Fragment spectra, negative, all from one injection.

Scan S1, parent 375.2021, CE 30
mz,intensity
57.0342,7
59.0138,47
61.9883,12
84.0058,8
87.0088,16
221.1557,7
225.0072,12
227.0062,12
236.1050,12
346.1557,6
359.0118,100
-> Ion formula C18H31O8-; adduct and structure open. Another ion of the same compound would help confirm this. The spectrum may be mixed. RT = 61 s

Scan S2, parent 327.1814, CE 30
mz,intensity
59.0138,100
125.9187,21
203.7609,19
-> Tentative composition C17H27O6-. The spectrum may be mixed. RT = 60 s.
Fragment ions: 59.0138: C2H3O2-

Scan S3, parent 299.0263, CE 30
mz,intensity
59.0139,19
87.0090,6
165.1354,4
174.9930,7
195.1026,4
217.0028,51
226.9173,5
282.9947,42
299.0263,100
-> Unknown. The spectrum may be mixed. RT = 61 s

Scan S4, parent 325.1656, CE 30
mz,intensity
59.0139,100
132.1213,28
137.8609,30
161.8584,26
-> Tentative composition C17H25O6-. The spectrum may be mixed. RT = 60 s.
Fragment ions: 59.0139: C2H3O2-

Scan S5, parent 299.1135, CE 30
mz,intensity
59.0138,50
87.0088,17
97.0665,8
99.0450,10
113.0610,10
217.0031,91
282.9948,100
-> Tentative composition C14H19O7-. Another ion of the same compound would help confirm this. The spectrum may be mixed. RT = 59 s

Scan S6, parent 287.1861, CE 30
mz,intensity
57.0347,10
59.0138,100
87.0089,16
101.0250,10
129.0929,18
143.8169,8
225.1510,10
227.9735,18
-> Ion formula C15H27O5-; adduct and structure open. This scan alone may not settle the call. The spectrum may be mixed. RT = 60 s.
Fragment ions: 129.0929: C7H13O2- (C8H14O3 lost) | 101.0250: C4H5O3- (C11H22O2 lost) | 87.0089: C3H3O3- | 59.0138: C2H3O2- | 57.0347: C3H5O-

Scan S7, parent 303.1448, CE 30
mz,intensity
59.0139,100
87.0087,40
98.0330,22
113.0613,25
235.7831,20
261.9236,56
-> Tentative composition C14H23O7-. The spectrum may be mixed. RT = 61 s.
Fragment ions: 113.0613: C6H9O2- (C8H14O5 lost) | 87.0087: C3H3O3- | 59.0139: C2H3O2-

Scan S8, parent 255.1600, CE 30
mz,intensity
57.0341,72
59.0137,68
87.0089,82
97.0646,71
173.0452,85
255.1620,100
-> Tentative composition C14H23O4-. The spectrum may be mixed. RT = 61 s.
Fragment ions: 255.1620: C14H23O4- precursor | 87.0089: C3H3O3- (C11H20O lost) | 59.0137: C2H3O2- (C12H20O2 lost) | 57.0341: C3H5O- (C11H18O3 lost)

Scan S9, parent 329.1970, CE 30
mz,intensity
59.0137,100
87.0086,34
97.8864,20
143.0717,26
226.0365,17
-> Tentative composition C17H29O6-. The spectrum may be mixed. RT = 60 s.
Fragment ions: 143.0717: C7H11O3- (C10H18O3 lost) | 87.0086: C3H3O3- | 59.0137: C2H3O2-

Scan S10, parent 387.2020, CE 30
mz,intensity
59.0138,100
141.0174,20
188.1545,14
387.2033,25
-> Tentative composition C19H31O8-. The spectrum may be mixed. RT = 60 s.
Fragment ions: 387.2033: C19H31O8- precursor | 59.0138: C2H3O2-

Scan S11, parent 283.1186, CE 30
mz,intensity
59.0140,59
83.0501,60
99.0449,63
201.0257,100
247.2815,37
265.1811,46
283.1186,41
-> Tentative composition C14H19O6-. This scan alone may not settle the call. The spectrum may be mixed. RT = 61 s

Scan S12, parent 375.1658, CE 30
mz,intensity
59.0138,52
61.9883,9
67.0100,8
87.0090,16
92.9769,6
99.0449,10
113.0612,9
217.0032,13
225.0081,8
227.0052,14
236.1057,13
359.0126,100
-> Tentative composition C17H27O9-. This scan alone may not settle the call. The spectrum may be mixed. RT = 60 s

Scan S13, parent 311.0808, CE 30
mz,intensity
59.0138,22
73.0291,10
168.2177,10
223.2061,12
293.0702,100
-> Mass differences fit H2O to 293.0702. The spectrum may be mixed. RT = 61 s

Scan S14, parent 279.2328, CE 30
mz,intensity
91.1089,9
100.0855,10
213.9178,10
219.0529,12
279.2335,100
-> Tentative composition C18H31O2-. This scan alone may not settle the call. The spectrum may be mixed. RT = 59 s

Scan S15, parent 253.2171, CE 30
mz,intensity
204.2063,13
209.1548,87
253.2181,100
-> Likely formula C16H30O2 ([M-H]-, ion C16H29O2-). This scan alone may not settle the call. The spectrum may be mixed. RT = 61 s.
Fragment ions: 253.2181: C16H29O2- precursor | 209.1548: C13H21O2- (C3H8 lost)

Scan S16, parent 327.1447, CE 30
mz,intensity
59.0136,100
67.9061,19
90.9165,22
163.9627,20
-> Tentative composition C16H23O7-. The spectrum may be mixed. RT = 61 s.
Fragment ions: 59.0136: C2H3O2-

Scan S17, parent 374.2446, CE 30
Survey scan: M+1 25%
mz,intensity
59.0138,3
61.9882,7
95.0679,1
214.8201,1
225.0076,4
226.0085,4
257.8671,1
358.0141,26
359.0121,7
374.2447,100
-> Reads as magnesium adduct ion (MgC17H38N2O3S-). RT = 61 s

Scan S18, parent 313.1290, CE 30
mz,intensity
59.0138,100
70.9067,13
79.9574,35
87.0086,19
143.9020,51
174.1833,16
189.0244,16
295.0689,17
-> Tentative composition C15H21O7-. This scan alone may not settle the call. Much of the strong signal is not assigned to this ion. The spectrum may be mixed. RT = 60 s

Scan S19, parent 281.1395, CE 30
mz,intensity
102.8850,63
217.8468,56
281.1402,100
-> Tentative composition C15H21O5-. This scan alone may not settle the call. The spectrum may be mixed. RT = 61 s

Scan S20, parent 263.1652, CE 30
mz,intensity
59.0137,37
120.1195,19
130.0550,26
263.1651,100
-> Tentative composition C16H23O3-. The spectrum may be mixed. RT = 60 s

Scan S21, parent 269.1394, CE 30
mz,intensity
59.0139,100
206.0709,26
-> Tentative composition C14H21O5-. This scan alone may not settle the call. The spectrum may be mixed. RT = 60 s.
Fragment ions: 59.0139: C2H3O2-

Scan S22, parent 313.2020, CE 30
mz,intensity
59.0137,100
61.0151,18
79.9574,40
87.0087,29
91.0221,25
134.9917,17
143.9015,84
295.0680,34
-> Tentative composition C17H29O5-. This scan alone may not settle the call. Much of the strong signal is not assigned to this ion. The spectrum may be mixed. RT = 61 s

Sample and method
Organism: Caenorhabditis elegans
Instrument: Thermo Orbitrap ID-X Tribrid
Sample: method: negative mode lipidomics, C18; time: day 1 adult; medium: NGM plates with OP50, 51 mM NaCl; material: whole worms (day 1 adults); genotype: osm-8(dr170) mutant; chromatography: Reversed phase; Thermo Accucore Vanquish C18+ UHPLC (100 x 2.1mm, 1.5um)
Project: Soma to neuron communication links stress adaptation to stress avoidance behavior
